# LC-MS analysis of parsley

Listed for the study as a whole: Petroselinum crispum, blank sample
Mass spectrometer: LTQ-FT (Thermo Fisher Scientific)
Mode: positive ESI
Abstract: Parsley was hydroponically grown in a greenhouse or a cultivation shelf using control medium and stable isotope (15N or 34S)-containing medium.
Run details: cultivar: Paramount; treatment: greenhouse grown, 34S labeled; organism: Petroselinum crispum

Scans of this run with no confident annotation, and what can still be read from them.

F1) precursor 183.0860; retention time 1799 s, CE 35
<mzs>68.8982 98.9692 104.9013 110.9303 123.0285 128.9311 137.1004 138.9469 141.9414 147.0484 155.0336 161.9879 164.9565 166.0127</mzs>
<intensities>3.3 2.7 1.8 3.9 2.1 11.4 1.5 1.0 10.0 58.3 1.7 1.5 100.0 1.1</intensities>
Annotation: Tentative composition C6H15O6+. A better scan would help confirm this. Much of the strong signal is not assigned to this ion.

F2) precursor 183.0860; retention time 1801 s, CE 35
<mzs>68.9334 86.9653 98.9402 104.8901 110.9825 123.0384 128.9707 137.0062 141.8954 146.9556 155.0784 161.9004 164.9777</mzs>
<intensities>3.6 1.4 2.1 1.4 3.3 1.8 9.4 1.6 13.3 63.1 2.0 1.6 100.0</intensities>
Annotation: The ion is C6H15O6+. A better scan would help confirm this. Much of the strong signal is not assigned to this ion.

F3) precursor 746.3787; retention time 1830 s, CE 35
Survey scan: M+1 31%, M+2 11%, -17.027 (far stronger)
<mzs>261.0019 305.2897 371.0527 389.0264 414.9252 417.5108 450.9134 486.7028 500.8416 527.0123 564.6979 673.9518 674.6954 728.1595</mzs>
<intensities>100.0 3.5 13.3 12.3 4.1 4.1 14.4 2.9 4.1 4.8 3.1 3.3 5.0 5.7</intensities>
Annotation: Tentative formulas, best first: C36H60NO13S+ (43% of fragment height).

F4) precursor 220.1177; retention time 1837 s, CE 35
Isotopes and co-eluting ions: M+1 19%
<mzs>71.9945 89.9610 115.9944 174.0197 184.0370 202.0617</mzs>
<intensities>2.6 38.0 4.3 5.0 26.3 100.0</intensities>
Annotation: Tentative composition C9H18NO5+. A better scan would help confirm this. Much of the strong signal is not assigned to this ion.

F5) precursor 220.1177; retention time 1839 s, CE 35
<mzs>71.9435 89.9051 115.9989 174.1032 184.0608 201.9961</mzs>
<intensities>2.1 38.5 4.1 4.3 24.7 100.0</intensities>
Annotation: Tentative composition C9H18NO5+. Much of the strong signal is not assigned to this ion.

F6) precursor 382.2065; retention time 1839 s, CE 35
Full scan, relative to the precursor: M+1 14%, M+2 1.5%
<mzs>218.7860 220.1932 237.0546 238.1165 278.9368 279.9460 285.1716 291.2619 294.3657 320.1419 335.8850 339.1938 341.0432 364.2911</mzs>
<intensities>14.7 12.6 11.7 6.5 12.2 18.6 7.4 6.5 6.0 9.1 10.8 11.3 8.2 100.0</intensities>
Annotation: Tentative composition C16H32NO9+. A better scan would help confirm this. Much of the strong signal is not assigned to this ion.

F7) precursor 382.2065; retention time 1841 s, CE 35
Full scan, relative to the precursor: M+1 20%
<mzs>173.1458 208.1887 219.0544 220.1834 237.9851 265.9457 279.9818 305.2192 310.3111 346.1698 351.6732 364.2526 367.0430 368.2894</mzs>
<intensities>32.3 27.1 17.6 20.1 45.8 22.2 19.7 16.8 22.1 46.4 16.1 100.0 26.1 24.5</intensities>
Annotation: Tentative composition C16H32NO9+. A better scan would help confirm this. Much of the strong signal is not assigned to this ion.

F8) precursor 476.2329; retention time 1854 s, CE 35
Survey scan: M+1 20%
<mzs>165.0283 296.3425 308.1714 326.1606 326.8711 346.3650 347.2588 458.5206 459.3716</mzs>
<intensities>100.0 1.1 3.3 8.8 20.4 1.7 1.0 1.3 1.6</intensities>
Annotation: Not annotated.

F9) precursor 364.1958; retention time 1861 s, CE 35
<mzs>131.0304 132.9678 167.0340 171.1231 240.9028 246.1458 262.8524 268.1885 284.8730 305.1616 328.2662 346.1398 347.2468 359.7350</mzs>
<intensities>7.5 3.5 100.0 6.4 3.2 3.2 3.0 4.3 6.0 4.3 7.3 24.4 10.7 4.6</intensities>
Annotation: Tentative composition C16H30NO8+. Another ion of the same compound would help confirm this. Confidence 0.74. The spectrum may be mixed.
Assigned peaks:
- 167.0340 = C8H7O4+ (loss of C8H23NO4)

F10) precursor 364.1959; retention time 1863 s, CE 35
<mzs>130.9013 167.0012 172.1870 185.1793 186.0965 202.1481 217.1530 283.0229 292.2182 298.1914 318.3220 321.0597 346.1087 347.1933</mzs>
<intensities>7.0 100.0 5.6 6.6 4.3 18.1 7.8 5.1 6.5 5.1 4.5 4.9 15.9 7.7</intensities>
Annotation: Tentative composition C16H30NO8+. Another ion of the same compound would help confirm this. Much of the strong signal is not assigned to this ion. The spectrum may be mixed.

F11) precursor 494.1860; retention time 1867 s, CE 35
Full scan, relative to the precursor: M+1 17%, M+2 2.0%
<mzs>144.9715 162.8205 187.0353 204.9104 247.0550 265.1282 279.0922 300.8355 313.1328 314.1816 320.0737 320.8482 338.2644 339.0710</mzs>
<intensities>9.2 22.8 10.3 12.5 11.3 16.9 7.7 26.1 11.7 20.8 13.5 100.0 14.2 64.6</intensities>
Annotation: The ion is C20H32NO13+. A better scan would help confirm this. Much of the strong signal is not assigned to this ion.

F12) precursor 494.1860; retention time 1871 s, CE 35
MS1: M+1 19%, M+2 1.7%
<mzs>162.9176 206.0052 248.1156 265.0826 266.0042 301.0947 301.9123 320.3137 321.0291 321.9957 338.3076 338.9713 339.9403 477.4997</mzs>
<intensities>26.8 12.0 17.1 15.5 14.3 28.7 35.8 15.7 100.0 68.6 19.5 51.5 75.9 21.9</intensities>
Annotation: The ion is C20H32NO13+. A better scan would help confirm this. Much of the strong signal is not assigned to this ion.

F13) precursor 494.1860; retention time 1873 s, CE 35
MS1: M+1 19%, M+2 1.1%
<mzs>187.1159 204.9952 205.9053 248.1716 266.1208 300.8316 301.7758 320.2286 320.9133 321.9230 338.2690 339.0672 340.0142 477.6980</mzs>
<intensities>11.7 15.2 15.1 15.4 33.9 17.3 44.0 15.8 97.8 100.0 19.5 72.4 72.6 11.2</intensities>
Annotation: The ion is C20H32NO13+. A better scan would help confirm this. Much of the strong signal is not assigned to this ion.

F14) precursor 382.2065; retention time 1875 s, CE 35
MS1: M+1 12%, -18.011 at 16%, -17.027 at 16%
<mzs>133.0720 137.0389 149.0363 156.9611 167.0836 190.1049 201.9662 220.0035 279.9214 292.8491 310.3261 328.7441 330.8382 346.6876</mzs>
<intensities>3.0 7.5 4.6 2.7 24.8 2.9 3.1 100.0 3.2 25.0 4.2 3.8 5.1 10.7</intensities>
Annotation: The ion is C16H32NO9+. A better scan would help confirm this. Much of the strong signal is not assigned to this ion.

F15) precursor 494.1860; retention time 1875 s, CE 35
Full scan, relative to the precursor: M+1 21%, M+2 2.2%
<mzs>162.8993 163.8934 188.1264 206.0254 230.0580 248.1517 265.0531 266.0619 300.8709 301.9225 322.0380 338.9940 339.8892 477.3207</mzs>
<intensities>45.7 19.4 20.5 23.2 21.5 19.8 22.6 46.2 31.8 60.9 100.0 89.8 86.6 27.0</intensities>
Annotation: The ion is C20H32NO13+. A better scan would help confirm this. Much of the strong signal is not assigned to this ion.
